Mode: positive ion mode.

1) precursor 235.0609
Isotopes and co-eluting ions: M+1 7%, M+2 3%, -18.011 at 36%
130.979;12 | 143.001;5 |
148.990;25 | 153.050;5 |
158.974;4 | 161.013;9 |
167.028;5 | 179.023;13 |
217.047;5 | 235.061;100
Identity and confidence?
Probably not a sample metabolite as such: iron adduct ion, FeC6H17N3O3+. Confidence 0.81. RT = 2.1 min Energy setting: 32.

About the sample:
Organism or sample type: Homo sapiens
Instrument: Thermo Q Exactive HF-X Orbitrap
Run details: birth outcome: Not-live birth; material: seminal plasma; clinical group: low semen quality; seminal quality: LSQ
Project: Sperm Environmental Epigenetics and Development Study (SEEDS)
